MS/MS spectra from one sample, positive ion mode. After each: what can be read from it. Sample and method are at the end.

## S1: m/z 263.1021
- 56.0503; 6 [C3H6N+]
- 69.0707; 6 [C5H9+]
- 70.0654; 76 [C4H8N+]
- 72.0810; 12 [C4H10N+]
- 84.0453; 5 [C4H6NO+]
- 84.0808; 29 [C5H10N+]
- 86.0965; 100
- 87.1007; 5
- 104.0528; 17
- 110.0726; 6
- 114.0677; 5
- 116.0718; 6 [C5H10NO2+]
- 120.0809; 79 [C8H10N+]
- 122.0712; 19
- 128.0723; 6
- 129.1040; 5
- 130.0668; 5
- 130.0879; 6
- 132.0810; 12 [C9H10N+]
- 144.0497; 6
- 144.0828; 14
- 146.0602; 32 [C9H8NO+]
- 150.0599; 11
- 159.0915; 9 [C10H11N2+]
- 162.0550; 11 [C9H8NO2+]
- 170.0621; 5
- 188.0708; 60 [C11H10NO2+ (loss of C2H5NO2)]
- 189.0743; 11
- 200.1284; 10
- 202.0898; 9
- 217.0971; 8 [C12H13N2O2+ (loss of CH2O2)]
- 219.1158; 5
- 245.0920; 14 [C13H13N2O3+ (loss of H2O)]
- 246.0782; 9 [C13H12NO4+ (loss of NH3)]
- 246.1012; 13
- 246.1361; 6
ID: Ion C13H15N2O4+, likely [M+H]+ of C13H14N2O4; structure open. Confidence 0.92. Retention 81 s.

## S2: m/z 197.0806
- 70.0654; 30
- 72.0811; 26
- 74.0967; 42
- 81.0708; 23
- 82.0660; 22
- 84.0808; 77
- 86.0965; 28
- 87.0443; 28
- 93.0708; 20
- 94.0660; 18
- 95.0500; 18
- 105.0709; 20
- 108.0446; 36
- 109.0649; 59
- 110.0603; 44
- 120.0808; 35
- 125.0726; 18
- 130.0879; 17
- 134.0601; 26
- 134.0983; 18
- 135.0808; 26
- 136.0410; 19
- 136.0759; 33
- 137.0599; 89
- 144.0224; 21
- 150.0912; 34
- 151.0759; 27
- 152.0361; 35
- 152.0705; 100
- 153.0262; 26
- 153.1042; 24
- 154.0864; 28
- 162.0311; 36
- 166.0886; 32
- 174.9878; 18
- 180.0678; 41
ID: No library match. No formula scored well. Precursor loses CH2O2 to 151.0759, C2H4O2 to 137.0599. Low-mass fragments fit 120.0808 C8H10N+, 105.0709 C8H9+, 95.0500 C6H7O+, 94.0660 C6H8N+, 93.0708 C7H9+, 87.0443 C4H7O2+, 81.0708 C6H9+. Retention 84 s.

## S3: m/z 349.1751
- 56.0502; 6 [C3H6N+]
- 58.0656; 16 [C3H8N+]
- 70.0654; 29 [C4H8N+]
- 72.0810; 18 [C4H10N+]
- 74.0609; 8 [C3H8NO+]
- 84.0444; 12 [C4H6NO+]
- 84.0809; 41 [C5H10N+]
- 86.0607; 8 [C4H8NO+]
- 86.0964; 32 [C5H12N+]
- 98.0609; 6 [C5H8NO+]
- 110.0725; 11
- 114.0663; 67
- 116.0707; 20
- 120.0808; 100 [C8H10N+]
- 121.0857; 10
- 128.0719; 6 [C6H10NO2+]
- 129.1040; 9
- 130.0514; 4
- 130.0879; 11
- 131.0816; 12 [C5H11N2O2+]
- 132.0670; 6
- 136.0757; 13 [C8H10NO+]
- 149.0613; 6
- 153.0557; 4
- 156.0794; 7
- 166.0637; 7 [C12H8N+]
- 166.0863; 35 [C9H12NO2+]
- 180.0665; 5 [C9H10NO3+]
- 203.0835; 5
- 221.0944; 7 [C16H13O+]
- 229.1004; 4
- 268.1645; 14
- 271.0637; 9
- 331.1382; 10
- 333.0116; 6
- 333.1497; 4
ID: Ion formula probably C18H25N2O5+. Confidence 0.55. Retention 85 s.

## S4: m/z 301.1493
- 69.0707; 2
- 70.0654; 17 [C4H8N+]
- 72.0810; 11 [C4H10N+]
- 84.0451; 2
- 84.0808; 15 [C5H10N+]
- 86.0964; 36 [C5H12N+]
- 102.0559; 2
- 110.0715; 3
- 114.0663; 100 [C4H8N3O+]
- 115.0697; 5
- 116.0706; 12
- 120.0823; 2
- 121.0662; 2
- 128.0720; 2
- 129.1024; 6 [C6H13N2O+]
- 130.0501; 3
- 130.0863; 7 [C6H12NO2+]
- 132.0670; 2
- 141.1039; 2
- 142.0864; 3
- 144.1035; 2
- 147.1131; 3
- 152.0473; 3
- 156.0783; 2
- 157.1352; 3
- 158.1173; 6 [C8H16NO2+]
- 166.0610; 4
- 169.0997; 2
- 185.1648; 3
- 189.1265; 2
- 199.1808; 6
- 227.1788; 2
- 270.1484; 2
- 283.1404; 3
- 285.1221; 9
- 301.1487; 3 [C12H21N4O5+ (precursor)]
ID: Ion C12H21N4O5+, likely [M+H]+ of C12H20N4O5; structure open. Confidence 0.84. Retention 90 s.

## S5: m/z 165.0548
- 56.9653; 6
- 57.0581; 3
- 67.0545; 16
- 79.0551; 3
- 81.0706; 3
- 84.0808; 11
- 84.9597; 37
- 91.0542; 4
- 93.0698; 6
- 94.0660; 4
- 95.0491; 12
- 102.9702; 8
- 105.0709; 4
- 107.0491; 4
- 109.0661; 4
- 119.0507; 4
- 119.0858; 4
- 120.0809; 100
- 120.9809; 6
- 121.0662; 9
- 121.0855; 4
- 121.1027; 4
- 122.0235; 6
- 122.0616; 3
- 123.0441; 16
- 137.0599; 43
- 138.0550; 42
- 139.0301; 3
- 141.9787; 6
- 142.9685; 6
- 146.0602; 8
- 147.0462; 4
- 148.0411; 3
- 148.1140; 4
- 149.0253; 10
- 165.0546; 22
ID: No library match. No formula scored well. Precursor loses CO to 137.0599, C2H2O to 123.0441. Low-mass fragments fit 93.0698 C7H9+, 67.0545 C5H7+. Retention 91 s.

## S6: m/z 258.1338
- 56.0500; 18 [C3H6N+]
- 58.0656; 18 [C3H8N+]
- 69.0703; 13 [C5H9+]
- 70.0655; 33 [C4H8N+]
- 72.0811; 50 [C4H10N+]
- 84.0445; 39 [C4H6NO+]
- 84.0809; 91 [C5H10N+]
- 86.0602; 14 [C4H8NO+]
- 86.0965; 100 [C5H12N+]
- 88.0401; 11 [C3H6NO2+]
- 98.0965; 72 [C6H12N+]
- 107.0504; 11 [C7H7O+]
- 110.0726; 9
- 114.0664; 27
- 116.0706; 18 [C5H10NO2+]
- 120.0809; 22 [C8H10N+]
- 129.1039; 22
- 130.0866; 18 [C6H12NO2+]
- 132.1034; 10
- 133.0319; 12
- 140.1074; 21 [C8H14NO+]
- 140.1456; 15
- 141.0659; 16
- 141.1042; 10
- 142.1245; 11
- 147.1130; 13
- 154.1245; 10
- 158.1175; 32 [C8H16NO2+]
- 159.0764; 21
- 160.0428; 19
- 166.0865; 16 [C9H12NO2+ (loss of C3H8O3)]
- 175.1217; 9
- 201.1262; 11
- 226.1070; 12 [C11H16NO4+ (loss of CH4O)]
- 241.1560; 15
- 258.1320; 14 [C12H20NO5+ (precursor)]
ID: Ion formula probably C12H20NO5+. This ion alone may not settle the call. Confidence 0.58. Retention 99 s.

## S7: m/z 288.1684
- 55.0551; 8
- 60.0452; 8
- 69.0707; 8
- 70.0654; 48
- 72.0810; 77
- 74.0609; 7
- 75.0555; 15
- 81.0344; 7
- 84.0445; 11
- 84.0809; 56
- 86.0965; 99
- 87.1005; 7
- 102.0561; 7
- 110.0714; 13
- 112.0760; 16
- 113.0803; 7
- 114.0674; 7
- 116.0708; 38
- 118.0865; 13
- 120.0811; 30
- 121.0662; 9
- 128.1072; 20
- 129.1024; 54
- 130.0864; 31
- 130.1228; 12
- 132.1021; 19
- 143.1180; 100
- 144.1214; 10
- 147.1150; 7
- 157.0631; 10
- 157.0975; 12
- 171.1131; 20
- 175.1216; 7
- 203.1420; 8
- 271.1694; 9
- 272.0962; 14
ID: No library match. No formula scored well. Low-mass fragments fit 120.0811 C8H10N+, 118.0865 C5H12NO2+, 116.0708 C5H10NO2+, 102.0561 C4H8NO2+, 86.0965 C5H12N+, 84.0809 C5H10N+, 84.0445 C4H6NO+, 81.0344 C5H5O+, 75.0555 C2H7N2O+, 74.0609 C3H8NO+, 72.0810 C4H10N+, 70.0654 C4H8N+, 69.0707 C5H9+, 60.0452 C2H6NO+, 55.0551 C4H7+. Retention 101 s.

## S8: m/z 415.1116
- 70.0654; 20 [C4H8N+]
- 72.0810; 12 [C4H10N+]
- 74.0602; 2
- 81.0335; 2
- 84.0445; 4
- 84.0809; 15 [C5H10N+]
- 85.0285; 2
- 86.0601; 2
- 86.0965; 25
- 102.0549; 2
- 110.0715; 6
- 114.0664; 5
- 116.0707; 8 [C5H10NO2+]
- 120.0811; 4
- 127.0867; 2
- 128.0705; 2
- 129.1025; 7
- 130.0865; 5 [C6H12NO2+]
- 132.1021; 2
- 136.0758; 4
- 143.1181; 2
- 147.1131; 3
- 156.0764; 4
- 162.0550; 100 [C9H8NO2+]
- 163.0585; 11
- 171.1132; 2
- 186.0879; 2
- 190.0500; 17 [C10H8NO3+]
- 191.0537; 3
- 201.1234; 2
- 208.0606; 88 [C10H10NO4+]
- 209.0641; 11
- 215.1384; 2
- 229.1186; 2
- 229.1537; 2
- 239.0695; 2
ID: Ion formula probably C20H19N2O8+. Confidence 0.71. Retention 102 s.

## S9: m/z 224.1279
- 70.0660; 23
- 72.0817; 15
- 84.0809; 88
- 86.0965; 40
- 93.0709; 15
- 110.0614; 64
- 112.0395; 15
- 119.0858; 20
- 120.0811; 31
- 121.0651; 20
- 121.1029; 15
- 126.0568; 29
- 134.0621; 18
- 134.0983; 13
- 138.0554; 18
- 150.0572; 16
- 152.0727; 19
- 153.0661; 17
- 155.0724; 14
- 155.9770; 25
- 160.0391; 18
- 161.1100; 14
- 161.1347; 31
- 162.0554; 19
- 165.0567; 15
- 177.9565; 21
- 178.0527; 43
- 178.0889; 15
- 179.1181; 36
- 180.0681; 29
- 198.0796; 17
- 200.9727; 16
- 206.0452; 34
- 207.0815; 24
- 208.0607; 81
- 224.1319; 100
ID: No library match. No formula scored well. Low-mass fragments fit 120.0811 C8H10N+, 119.0858 C9H11+, 112.0395 C5H6NO2+, 110.0614 C6H8NO+, 93.0709 C7H9+, 86.0965 C5H12N+, 84.0809 C5H10N+, 72.0817 C4H10N+, 70.0660 C4H8N+. Retention 108 s.

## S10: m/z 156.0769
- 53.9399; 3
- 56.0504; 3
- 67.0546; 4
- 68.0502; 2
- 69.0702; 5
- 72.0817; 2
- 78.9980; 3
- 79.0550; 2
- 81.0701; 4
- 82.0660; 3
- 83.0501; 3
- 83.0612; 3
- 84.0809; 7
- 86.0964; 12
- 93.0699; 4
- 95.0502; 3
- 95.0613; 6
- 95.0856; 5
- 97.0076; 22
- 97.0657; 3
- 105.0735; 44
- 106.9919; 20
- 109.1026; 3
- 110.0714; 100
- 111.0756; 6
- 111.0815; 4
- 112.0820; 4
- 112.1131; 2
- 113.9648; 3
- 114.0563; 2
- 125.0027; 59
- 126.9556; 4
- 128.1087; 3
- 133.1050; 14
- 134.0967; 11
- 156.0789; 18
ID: [M+H]+ of C6H9N3O2, probably histidine, NC(Cc1c[nH]cn1)C(=O)O. Some main peaks are unassigned, so the spectrum may be mixed. Retention 117 s.

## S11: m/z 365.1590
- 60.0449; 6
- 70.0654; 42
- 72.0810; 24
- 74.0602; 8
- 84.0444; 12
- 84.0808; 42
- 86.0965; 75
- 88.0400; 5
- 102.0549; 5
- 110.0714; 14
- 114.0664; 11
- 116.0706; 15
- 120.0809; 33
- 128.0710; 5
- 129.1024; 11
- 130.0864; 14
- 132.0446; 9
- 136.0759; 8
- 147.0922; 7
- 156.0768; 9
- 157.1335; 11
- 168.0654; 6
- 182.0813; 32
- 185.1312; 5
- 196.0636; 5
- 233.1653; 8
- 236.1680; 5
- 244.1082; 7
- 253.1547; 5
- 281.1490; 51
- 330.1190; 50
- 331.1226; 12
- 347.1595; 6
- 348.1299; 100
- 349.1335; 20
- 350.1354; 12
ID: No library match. Tentative formulas, best first: C18H22N4NaO3+, score 0.11. Low-mass fragments fit 120.0809 C8H10N+, 116.0706 C5H10NO2+, 102.0549 C4H8NO2+, 86.0965 C5H12N+, 84.0808 C5H10N+, 84.0444 C4H6NO+, 74.0602 C3H8NO+, 72.0810 C4H10N+, 70.0654 C4H8N+, 60.0449 C2H6NO+. Retention 118 s.

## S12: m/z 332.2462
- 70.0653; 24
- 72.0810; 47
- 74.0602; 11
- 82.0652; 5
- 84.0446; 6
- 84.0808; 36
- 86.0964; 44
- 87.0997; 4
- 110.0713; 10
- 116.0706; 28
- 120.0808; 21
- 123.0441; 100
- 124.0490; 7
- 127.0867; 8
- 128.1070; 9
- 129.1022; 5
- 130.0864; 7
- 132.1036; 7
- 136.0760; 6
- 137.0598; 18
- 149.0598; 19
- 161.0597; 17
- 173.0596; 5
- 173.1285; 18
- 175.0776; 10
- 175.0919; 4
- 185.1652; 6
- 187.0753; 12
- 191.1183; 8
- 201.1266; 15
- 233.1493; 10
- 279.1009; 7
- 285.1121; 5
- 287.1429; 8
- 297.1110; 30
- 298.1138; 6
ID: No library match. No formula scored well. Low-mass fragments fit 120.0808 C8H10N+, 116.0706 C5H10NO2+, 86.0964 C5H12N+, 84.0808 C5H10N+, 84.0446 C4H6NO+, 82.0652 C5H8N+, 74.0602 C3H8NO+, 72.0810 C4H10N+, 70.0653 C4H8N+. Retention 123 s.

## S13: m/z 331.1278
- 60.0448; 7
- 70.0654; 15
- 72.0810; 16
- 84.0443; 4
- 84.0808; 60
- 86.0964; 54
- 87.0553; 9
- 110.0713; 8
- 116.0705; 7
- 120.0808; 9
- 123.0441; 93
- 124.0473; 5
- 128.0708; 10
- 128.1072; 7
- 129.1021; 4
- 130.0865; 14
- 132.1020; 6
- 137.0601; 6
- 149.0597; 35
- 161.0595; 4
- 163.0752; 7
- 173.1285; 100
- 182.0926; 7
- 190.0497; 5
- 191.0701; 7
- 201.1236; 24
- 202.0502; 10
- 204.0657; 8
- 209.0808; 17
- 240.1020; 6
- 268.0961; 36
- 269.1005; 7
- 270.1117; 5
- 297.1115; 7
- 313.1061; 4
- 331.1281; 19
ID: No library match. Tentative formulas, best first: C17H19N2O5+, score 0.42. Low-mass fragments fit 120.0808 C8H10N+, 116.0705 C5H10NO2+, 87.0553 C3H7N2O+, 86.0964 C5H12N+, 84.0808 C5H10N+, 72.0810 C4H10N+, 70.0654 C4H8N+, 60.0448 C2H6NO+. Retention 135 s.

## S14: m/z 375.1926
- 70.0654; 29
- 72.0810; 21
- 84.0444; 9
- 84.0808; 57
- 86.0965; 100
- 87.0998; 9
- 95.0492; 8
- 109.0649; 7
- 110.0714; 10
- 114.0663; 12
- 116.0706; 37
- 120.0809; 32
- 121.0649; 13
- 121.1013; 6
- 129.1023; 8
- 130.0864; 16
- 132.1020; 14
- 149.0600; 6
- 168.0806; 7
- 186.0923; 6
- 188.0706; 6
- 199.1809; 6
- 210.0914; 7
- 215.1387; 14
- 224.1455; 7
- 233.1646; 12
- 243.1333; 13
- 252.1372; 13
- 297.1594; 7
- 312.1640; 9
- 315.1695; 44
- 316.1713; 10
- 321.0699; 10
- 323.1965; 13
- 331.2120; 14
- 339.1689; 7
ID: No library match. Tentative formulas, best first: C20H27N2O5+, score 0.14. Precursor loses C2H4O2 to 315.1695. Low-mass fragments fit 120.0809 C8H10N+, 116.0706 C5H10NO2+, 86.0965 C5H12N+, 84.0808 C5H10N+, 84.0444 C4H6NO+, 72.0810 C4H10N+, 70.0654 C4H8N+. Retention 142 s.

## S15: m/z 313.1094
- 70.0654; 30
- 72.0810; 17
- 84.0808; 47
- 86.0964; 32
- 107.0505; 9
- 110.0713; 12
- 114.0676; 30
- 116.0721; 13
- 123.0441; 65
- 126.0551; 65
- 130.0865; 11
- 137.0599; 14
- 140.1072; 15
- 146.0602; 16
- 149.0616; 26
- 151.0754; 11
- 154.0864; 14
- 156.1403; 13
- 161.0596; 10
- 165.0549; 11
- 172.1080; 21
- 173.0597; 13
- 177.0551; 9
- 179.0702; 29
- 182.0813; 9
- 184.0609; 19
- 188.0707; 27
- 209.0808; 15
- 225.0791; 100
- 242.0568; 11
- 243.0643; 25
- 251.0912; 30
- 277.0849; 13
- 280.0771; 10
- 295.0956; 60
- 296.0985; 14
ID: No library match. No formula scored well. Low-mass fragments fit 86.0964 C5H12N+, 84.0808 C5H10N+, 72.0810 C4H10N+, 70.0654 C4H8N+. Retention 144 s.

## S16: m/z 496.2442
- 70.0654; 92 [C4H8N+]
- 72.0810; 43 [C4H10N+]
- 74.0608; 8 [C3H8NO+]
- 81.0343; 6 [C5H5O+]
- 84.0444; 15 [C4H6NO+]
- 84.0808; 36 [C5H10N+]
- 86.0964; 66 [C5H12N+]
- 91.0551; 6 [C7H7+]
- 93.0707; 7 [C7H9+]
- 102.0549; 10 [C4H8NO2+]
- 104.0540; 6
- 110.0712; 29 [C5H8N3+]
- 114.0675; 6
- 116.0706; 24 [C5H10NO2+]
- 119.0505; 7 [C8H7O+]
- 120.0807; 19 [C8H10N+]
- 121.0661; 8 [C8H9O+]
- 129.1039; 12
- 130.0500; 10 [C5H8NO3+]
- 130.0864; 11 [C6H12NO2+]
- 136.0759; 20 [C8H10NO+]
- 147.0790; 10
- 149.0596; 20 [C9H9O2+]
- 156.0789; 17
- 175.0390; 18 [C10H7O3+]
- 207.1167; 7 [C16H15+]
- 232.1003; 6
- 257.0940; 6
- 263.1385; 35 [C14H19N2O3+]
- 325.1064; 14 [C19H17O5+]
- 351.0847; 9 [C20H15O6+]
- 408.1439; 42 [C23H22NO6+ (loss of C4H12N2)]
- 409.1474; 13
- 447.3538; 6
- 452.2841; 9
- 496.2441; 100 [C27H34N3O6+ (precursor)]
ID: Ion formula probably C27H34N3O6+. Confidence 0.57. Retention 151 s.
Structure candidates for C27H33N3O6 [M+H]+, most likely first: COc1c2ccc(c1OC)Oc1cc(ccc1O)C=CC(=O)NCCCNCCCCNC(=O)C=C2: 0.09; COc1cc2cc(OC)c1C=CC(=O)NCCCCNCCCNC(=O)C=Cc1ccc(O)c(c1)O2: 0.05; COc1cc2ccc1Oc1cc(cc(OC)c1O)C=CC(=O)NCCCCNCCCNC(=O)C=C2 (in silico): 0.04; other: 0.82

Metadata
Organism or sample type: Mus musculus
Mass spectrometer: Q-Exactive
Preparation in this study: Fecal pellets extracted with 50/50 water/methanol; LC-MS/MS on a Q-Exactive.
Dose: 4 weeks
Cage: 10
Genotype: LDLR knockout
Latitude and longitude as deposited: 32.84 N, 117.26 W
Material: feces
Extract: 50/50 water/methanol
Setting: In chamber
Time: collection 1
Medium: high-fat diet
Treatment: intermittent hypoxia (IHH)
Dataset: Mouse Fecal Metabolites
Tags: Mouse, Fecal, Feces
